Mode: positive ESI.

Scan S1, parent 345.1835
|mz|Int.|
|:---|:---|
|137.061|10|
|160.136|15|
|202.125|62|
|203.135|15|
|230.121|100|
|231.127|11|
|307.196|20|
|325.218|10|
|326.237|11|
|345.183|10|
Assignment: Likely formula C19H24N2O4 ([M+H]+, ion C19H25N2O4+). This scan alone may not settle the call. Confidence 0.78. Observed at 3.9 min.
Fragment ions: 345.183 C19H25N2O4+ (precursor); 230.121 C14H16NO2+; 202.125 C13H16NO+; 160.136 C8H18NO2+; 137.061 C8H9O2+

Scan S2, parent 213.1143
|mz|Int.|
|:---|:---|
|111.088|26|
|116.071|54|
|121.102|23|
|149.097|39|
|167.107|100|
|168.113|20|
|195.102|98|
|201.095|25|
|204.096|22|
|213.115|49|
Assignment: Tentative composition C11H17O4+. Confidence 0.59. Observed at 3.6 min.
Fragment ions: 213.115 C11H17O4+ (precursor); 195.102 C11H15O3+; 167.107 C10H15O2+; 149.097 C10H13O+; 121.102 C9H13+

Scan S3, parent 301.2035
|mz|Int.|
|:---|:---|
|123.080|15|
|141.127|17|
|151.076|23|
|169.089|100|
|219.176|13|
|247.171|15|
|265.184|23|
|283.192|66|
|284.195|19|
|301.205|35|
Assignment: Likely formula C16H28O5 ([M+H]+, ion C16H29O5+). Confidence 0.84. Observed at 3.8 min.
Fragment ions: 301.205 C16H29O5+ (precursor); 283.192 C16H27O4+; 265.184 C16H25O3+; 247.171 C16H23O2+; 219.176 C15H23O+; 151.076 C9H11O2+; 141.127 C9H17O+; 123.080 C8H11O+
Ranked candidates for C16H28O5 [M+H]+: CCCCCC(=O)CCC1C(O)CC(O)C1CCC(=O)O 21%; other 79%

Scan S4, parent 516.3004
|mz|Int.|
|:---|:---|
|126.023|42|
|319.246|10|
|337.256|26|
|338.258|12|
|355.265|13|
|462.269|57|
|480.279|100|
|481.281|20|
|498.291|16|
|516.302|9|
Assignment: Tentatively taurohyocholic acid, CC(CCC(=O)NCCS(=O)(=O)O)C1CCC2C3C(O)C(O)C4CC(O)CCC4(C)C3CCC12C (C26H45NO7S, [M+H]+). Confidence 0.55. Observed at 3.9 min.
Fragment ions: 516.302 C26H46NO7S+ (precursor); 498.291 C26H44NO6S+; 480.279 C26H42NO5S+; 462.269 C26H40NO4S+; 126.023 C2H8NO3S+
Ranked candidates for C26H45NO7S [M+H]+: taurohyocholic acid, CC(CCC(=O)NCCS(=O)(=O)O)C1CCC2C3C(O)C(O)C4CC(O)CCC4(C)C3CCC12C 55%; CC(CCC(=O)NCCS(=O)(=O)O)C1CCC2C3CC(O)C4CC(O)CCC4(C)C3CC(O)C12C 7%; CC(CCC(=O)NCCS(=O)(=O)O)C1CCC2C3(O)CCC4CC(O)CCC4(C)C3CC(O)C12C 5%; other 33%

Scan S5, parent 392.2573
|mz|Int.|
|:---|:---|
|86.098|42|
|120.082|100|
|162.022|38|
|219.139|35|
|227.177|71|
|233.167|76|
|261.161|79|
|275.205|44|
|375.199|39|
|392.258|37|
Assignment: [M+H]+ of C21H33N3O4; a weak lead is Phe-Ile-Leu, CCC(C)C(NC(=O)C(N)Cc1ccccc1)C(=O)NC(CC(C)C)C(=O)O or something close to it. This scan alone may not settle the call. Confidence 0.51. Observed at 3.7 min.
Fragment ions: 392.258 C21H34N3O4+ (precursor); 275.205 C18H27O2+; 261.161 C15H21N2O2+; 233.167 C14H21N2O+; 227.177 C12H23N2O2+; 219.139 C14H19O2+; 120.082 C8H10N+; 86.098 C5H12N+

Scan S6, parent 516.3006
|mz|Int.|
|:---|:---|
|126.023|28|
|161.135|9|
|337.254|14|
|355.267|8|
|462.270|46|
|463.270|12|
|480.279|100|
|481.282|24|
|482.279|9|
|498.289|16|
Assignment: Tentatively taurohyocholic acid, CC(CCC(=O)NCCS(=O)(=O)O)C1CCC2C3C(O)C(O)C4CC(O)CCC4(C)C3CCC12C (C26H45NO7S, [M+H]+). Class: Steroids and steroid derivatives. Confidence 0.56. Observed at 3.9 min.
Fragment ions: 498.289 C26H44NO6S+; 480.279 C26H42NO5S+; 462.270 C26H40NO4S+; 337.254 C24H33O+; 126.023 C2H8NO3S+
Ranked candidates for C26H45NO7S [M+H]+: taurohyocholic acid, CC(CCC(=O)NCCS(=O)(=O)O)C1CCC2C3C(O)C(O)C4CC(O)CCC4(C)C3CCC12C 56%; CC(CCC(=O)NCCS(=O)(=O)O)C1CCC2C3CC(O)C4CC(O)CCC4(C)C3CC(O)C12C 7%; CC(CCC(=O)NCCS(=O)(=O)O)C1CCC2C3(O)CCC4CC(O)CCC4(C)C3CC(O)C12C 5%; other 32%

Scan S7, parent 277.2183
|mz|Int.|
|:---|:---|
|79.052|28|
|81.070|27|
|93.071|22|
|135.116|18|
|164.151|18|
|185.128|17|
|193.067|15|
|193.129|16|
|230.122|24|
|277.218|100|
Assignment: Tentative composition C18H29O2+. Observed at 3.6 min.

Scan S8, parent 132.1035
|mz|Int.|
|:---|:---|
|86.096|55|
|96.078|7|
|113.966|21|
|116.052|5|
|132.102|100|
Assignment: Tentative composition C6H14NO2+. Confidence 0.54. Observed at 3.8 min.
Fragment ions: 132.102 C6H14NO2+ (precursor); 86.096 C5H12N+
Ranked candidates for C6H13NO2 [M+H]+: Leucine, CC(C)CC(N)C(=O)O 30%; other 70%

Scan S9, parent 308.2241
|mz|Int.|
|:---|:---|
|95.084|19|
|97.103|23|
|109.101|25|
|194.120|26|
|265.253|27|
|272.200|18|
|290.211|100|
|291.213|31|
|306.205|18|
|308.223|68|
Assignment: Tentative composition C18H30NO3+. This scan alone may not settle the call. Confidence 0.78. Observed at 4.0 min.
Fragment ions: 308.223 C18H30NO3+ (precursor); 290.211 C18H28NO2+; 272.200 C18H26NO+; 194.120 C11H16NO2+; 109.101 C8H13+; 97.103 C7H13+; 95.084 C7H11+

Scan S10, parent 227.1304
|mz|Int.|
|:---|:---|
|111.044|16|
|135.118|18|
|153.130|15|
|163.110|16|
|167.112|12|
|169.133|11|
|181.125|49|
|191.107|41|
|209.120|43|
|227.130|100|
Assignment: Tentative composition C12H19O4+. This scan alone may not settle the call. Confidence 0.88. Observed at 3.6 min.
Fragment ions: 227.130 C12H19O4+ (precursor); 209.120 C12H17O3+; 191.107 C12H15O2+; 181.125 C11H17O2+; 153.130 C10H17O+; 135.118 C10H15+; 111.044 C6H7O2+

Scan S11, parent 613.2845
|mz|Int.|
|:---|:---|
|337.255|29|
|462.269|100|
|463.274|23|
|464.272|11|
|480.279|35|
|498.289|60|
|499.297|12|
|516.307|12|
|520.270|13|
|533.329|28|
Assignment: [M+NH4]+ of C26H45NO10S2; a weak lead is 3-Sulfocholyltaurine, CC(CCC(=O)NCCS(=O)(=O)O)C1CCC2C3C(O)CC4CC(OS(=O)(=O)O)CCC4(C)C3CC(O)C12C or something close to it. Class: Steroids and steroid derivatives. Confidence 0.52. Observed at 3.7 min.
Fragment ions: 533.329 C26H49N2O7S+; 520.270 C21H46NO9S2+
Ranked candidates for C26H45NO10S2 [M+NH4]+: 3-Sulfocholyltaurine, CC(CCC(=O)NCCS(=O)(=O)O)C1CCC2C3C(O)CC4CC(OS(=O)(=O)O)CCC4(C)C3CC(O)C12C 24%; CC(CCC(=O)NCCS(=O)(=O)O)C1CCC2C3C(OS(=O)(=O)O)CC4CC(O)CCC4(C)C3CC(O)C12C 10%; CC(CCC(=O)NCCS(=O)(=O)O)C1CCC2C3C(OS(=O)(=O)O)C(O)C4CC(O)CCC4(C)C3CCC12C 4%; other 62%

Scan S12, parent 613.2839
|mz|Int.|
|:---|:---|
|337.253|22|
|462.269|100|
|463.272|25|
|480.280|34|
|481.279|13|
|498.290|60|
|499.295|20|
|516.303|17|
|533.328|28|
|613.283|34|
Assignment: [M+NH4]+ of C26H45NO10S2; a weak lead is 3-Sulfocholyltaurine, CC(CCC(=O)NCCS(=O)(=O)O)C1CCC2C3C(O)CC4CC(OS(=O)(=O)O)CCC4(C)C3CC(O)C12C or something close to it. Class: Steroids and steroid derivatives. Confidence 0.52. Observed at 3.7 min.
Fragment ions: 613.283 C26H49N2O10S2+ (precursor); 533.328 C26H49N2O7S+; 516.303 C26H46NO7S+
Ranked candidates for C26H45NO10S2 [M+NH4]+: 3-Sulfocholyltaurine, CC(CCC(=O)NCCS(=O)(=O)O)C1CCC2C3C(O)CC4CC(OS(=O)(=O)O)CCC4(C)C3CC(O)C12C 24%; CC(CCC(=O)NCCS(=O)(=O)O)C1CCC2C3C(OS(=O)(=O)O)CC4CC(O)CCC4(C)C3CC(O)C12C 10%; CC(CCC(=O)NCCS(=O)(=O)O)C1CCC2C3C(OS(=O)(=O)O)C(O)C4CC(O)CCC4(C)C3CCC12C 4%; other 62%

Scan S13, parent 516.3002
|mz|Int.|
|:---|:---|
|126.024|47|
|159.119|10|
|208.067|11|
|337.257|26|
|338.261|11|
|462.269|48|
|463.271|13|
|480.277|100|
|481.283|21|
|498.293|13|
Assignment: Tentatively taurohyocholic acid, CC(CCC(=O)NCCS(=O)(=O)O)C1CCC2C3C(O)C(O)C4CC(O)CCC4(C)C3CCC12C (C26H45NO7S, [M+H]+). Confidence 0.55. Observed at 3.9 min.
Fragment ions: 498.293 C26H44NO6S+; 480.277 C26H42NO5S+; 462.269 C26H40NO4S+; 208.067 C7H14NO4S+; 159.119 C12H15+; 126.024 C2H8NO3S+
Ranked candidates for C26H45NO7S [M+H]+: taurohyocholic acid, CC(CCC(=O)NCCS(=O)(=O)O)C1CCC2C3C(O)C(O)C4CC(O)CCC4(C)C3CCC12C 55%; CC(CCC(=O)NCCS(=O)(=O)O)C1CCC2C3CC(O)C4CC(O)CCC4(C)C3CC(O)C12C 7%; CC(CCC(=O)NCCS(=O)(=O)O)C1CCC2C3(O)CCC4CC(O)CCC4(C)C3CC(O)C12C 5%; other 33%

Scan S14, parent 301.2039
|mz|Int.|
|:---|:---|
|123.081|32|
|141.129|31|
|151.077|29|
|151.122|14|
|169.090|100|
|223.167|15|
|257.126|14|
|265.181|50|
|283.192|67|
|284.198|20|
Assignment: Likely formula C16H28O5 ([M+H]+, ion C16H29O5+). This scan alone may not settle the call. Confidence 0.80. Observed at 3.8 min.
Fragment ions: 283.192 C16H27O4+; 265.181 C16H25O3+; 151.077 C9H11O2+; 141.129 C9H17O+; 123.081 C8H11O+
Ranked candidates for C16H28O5 [M+H]+: CCCCCC(=O)CCC1C(O)CC(O)C1CCC(=O)O 17%; other 83%

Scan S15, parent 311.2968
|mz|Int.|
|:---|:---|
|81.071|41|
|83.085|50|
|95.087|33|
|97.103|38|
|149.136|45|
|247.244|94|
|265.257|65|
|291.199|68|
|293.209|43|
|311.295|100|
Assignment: Likely formula C20H38O2 ([M+H]+, ion C20H39O2+). Observed at 3.9 min.

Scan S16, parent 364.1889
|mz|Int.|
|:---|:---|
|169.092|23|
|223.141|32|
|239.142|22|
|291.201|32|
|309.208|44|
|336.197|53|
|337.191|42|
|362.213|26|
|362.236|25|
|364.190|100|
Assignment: Tentative composition C18H26N3O5+. This scan alone may not settle the call. Observed at 3.5 min.

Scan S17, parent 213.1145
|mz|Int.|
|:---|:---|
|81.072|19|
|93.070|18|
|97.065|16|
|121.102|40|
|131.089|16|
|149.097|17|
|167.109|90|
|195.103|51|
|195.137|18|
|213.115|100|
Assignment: Tentative composition C11H17O4+. Confidence 0.61. Observed at 3.6 min.
Fragment ions: 213.115 C11H17O4+ (precursor); 195.103 C11H15O3+; 167.109 C10H15O2+; 149.097 C10H13O+; 121.102 C9H13+; 97.065 C6H9O+; 93.070 C7H9+; 81.072 C6H9+

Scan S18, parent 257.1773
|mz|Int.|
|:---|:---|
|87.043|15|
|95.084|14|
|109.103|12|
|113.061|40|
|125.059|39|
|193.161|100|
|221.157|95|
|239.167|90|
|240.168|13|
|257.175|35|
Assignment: Tentative composition C14H25O4+. This scan alone may not settle the call. Confidence 0.65. Observed at 3.9 min.
Fragment ions: 257.175 C14H25O4+ (precursor); 239.167 C14H23O3+; 221.157 C14H21O2+; 193.161 C13H21O+; 125.059 C7H9O2+; 113.061 C6H9O2+; 109.103 C8H13+; 87.043 C4H7O2+

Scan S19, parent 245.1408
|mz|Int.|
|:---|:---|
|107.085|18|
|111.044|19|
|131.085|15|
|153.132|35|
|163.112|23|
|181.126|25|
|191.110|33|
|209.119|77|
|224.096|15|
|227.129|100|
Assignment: Tentative composition C12H21O5+. Another ion of the same compound would help confirm this. Confidence 0.64. Observed at 3.6 min.
Fragment ions: 227.129 C12H19O4+; 209.119 C12H17O3+; 191.110 C12H15O2+; 163.112 C11H15O+; 131.085 C10H11+; 111.044 C6H7O2+; 107.085 C8H11+

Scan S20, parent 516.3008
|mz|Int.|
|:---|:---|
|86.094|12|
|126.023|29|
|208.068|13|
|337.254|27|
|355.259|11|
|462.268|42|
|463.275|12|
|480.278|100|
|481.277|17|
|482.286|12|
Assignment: Tentatively taurohyocholic acid, CC(CCC(=O)NCCS(=O)(=O)O)C1CCC2C3C(O)C(O)C4CC(O)CCC4(C)C3CCC12C (C26H45NO7S, [M+H]+). Confidence 0.53. Observed at 3.9 min.
Fragment ions: 480.278 C26H42NO5S+; 463.275 C23H43O7S+; 462.268 C26H40NO4S+; 337.254 C24H33O+; 126.023 C2H8NO3S+
Ranked candidates for C26H45NO7S [M+H]+: taurohyocholic acid, CC(CCC(=O)NCCS(=O)(=O)O)C1CCC2C3C(O)C(O)C4CC(O)CCC4(C)C3CCC12C 53%; CC(CCC(=O)NCCS(=O)(=O)O)C1CCC2C3CC(O)C4CC(O)CCC4(C)C3CC(O)C12C 7%; CC(CCC(=O)NCCS(=O)(=O)O)C1CCC2C3(O)CCC4CC(O)CCC4(C)C3CC(O)C12C 5%; other 35%

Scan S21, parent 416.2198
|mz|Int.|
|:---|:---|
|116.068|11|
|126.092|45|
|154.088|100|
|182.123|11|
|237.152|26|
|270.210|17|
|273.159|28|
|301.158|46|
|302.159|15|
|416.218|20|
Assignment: Likely formula C22H29N3O5 ([M+H]+, ion C22H30N3O5+). This scan alone may not settle the call. Confidence 0.72. Observed at 3.7 min.
Fragment ions: 416.218 C22H30N3O5+ (precursor); 301.158 C17H21N2O3+; 273.159 C16H21N2O2+; 154.088 C8H12NO2+; 126.092 C7H12NO+

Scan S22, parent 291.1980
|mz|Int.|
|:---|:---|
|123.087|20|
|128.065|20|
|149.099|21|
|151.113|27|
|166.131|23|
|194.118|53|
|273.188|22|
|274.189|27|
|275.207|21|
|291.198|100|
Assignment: Tentative composition C18H27O3+. This scan alone may not settle the call. Some main peaks are unassigned, so the spectrum may be mixed. Observed at 3.6 min.

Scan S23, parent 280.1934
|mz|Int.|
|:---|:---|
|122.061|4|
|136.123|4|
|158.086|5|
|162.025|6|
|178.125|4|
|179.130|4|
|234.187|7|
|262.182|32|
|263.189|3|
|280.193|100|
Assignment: Tentative composition C16H26NO3+. Confidence 0.57. Observed at 3.7 min.
Fragment ions: 280.193 C16H26NO3+ (precursor); 262.182 C16H24NO2+; 234.187 C15H24NO+; 178.125 C11H16NO+; 122.061 C7H8NO+

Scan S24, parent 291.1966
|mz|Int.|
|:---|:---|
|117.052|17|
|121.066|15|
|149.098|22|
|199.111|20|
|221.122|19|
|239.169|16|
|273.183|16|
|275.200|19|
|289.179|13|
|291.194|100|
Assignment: Tentative composition C18H27O3+. Observed at 3.6 min.

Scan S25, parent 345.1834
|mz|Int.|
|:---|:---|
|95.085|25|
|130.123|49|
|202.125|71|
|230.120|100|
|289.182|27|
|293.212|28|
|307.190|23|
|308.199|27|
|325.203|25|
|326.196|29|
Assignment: The ion is C19H25N2O4+. This scan alone may not settle the call. Observed at 3.9 min.

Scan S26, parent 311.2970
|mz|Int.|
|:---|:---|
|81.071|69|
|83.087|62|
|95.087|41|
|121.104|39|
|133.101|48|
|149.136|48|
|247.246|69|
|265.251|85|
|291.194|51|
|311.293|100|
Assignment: Tentative composition C20H39O2+. Observed at 3.9 min.

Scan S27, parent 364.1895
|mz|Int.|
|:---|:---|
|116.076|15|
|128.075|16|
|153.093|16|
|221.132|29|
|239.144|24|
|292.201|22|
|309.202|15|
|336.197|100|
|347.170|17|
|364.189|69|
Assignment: Tentative composition C18H26N3O5+. This scan alone may not settle the call. Confidence 0.86. Observed at 3.5 min.
Fragment ions: 364.189 C18H26N3O5+ (precursor); 336.197 C17H26N3O4+; 292.201 C16H26N3O2+; 239.144 C17H19O+; 153.093 C9H13O2+

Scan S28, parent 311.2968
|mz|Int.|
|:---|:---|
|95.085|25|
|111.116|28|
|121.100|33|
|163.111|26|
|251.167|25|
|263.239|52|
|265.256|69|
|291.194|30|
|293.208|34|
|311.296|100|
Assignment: Tentative composition C20H39O2+. This scan alone may not settle the call. Observed at 3.9 min.

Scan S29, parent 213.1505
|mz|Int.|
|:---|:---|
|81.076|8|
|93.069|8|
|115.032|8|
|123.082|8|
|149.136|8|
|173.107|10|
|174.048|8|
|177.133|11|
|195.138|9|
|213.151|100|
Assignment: Tentative composition C12H21O3+. This scan alone may not settle the call. Observed at 3.5 min.

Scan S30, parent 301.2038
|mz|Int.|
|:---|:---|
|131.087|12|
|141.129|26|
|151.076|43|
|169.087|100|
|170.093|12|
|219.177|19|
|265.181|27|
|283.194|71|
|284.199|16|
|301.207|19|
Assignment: Likely formula C16H28O5 ([M+H]+, ion C16H29O5+). This scan alone may not settle the call. Confidence 0.81. Observed at 3.8 min.
Fragment ions: 283.194 C16H27O4+; 265.181 C16H25O3+; 219.177 C15H23O+; 169.087 C9H13O3+; 151.076 C9H11O2+; 141.129 C9H17O+; 131.087 C10H11+
Ranked candidates for C16H28O5 [M+H]+: CCCCCC(=O)CCC1C(O)CC(O)C1CCC(=O)O 17%; other 83%

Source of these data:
Organism: Mus musculus
MS platform: maXis
Preparation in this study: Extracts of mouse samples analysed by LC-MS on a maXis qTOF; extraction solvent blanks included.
Sample metadata: genotype: Cd8a knockout; model: MUP-uPA
Study: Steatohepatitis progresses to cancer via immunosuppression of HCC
Tags: HCC, NAFLD, NASH
MassIVE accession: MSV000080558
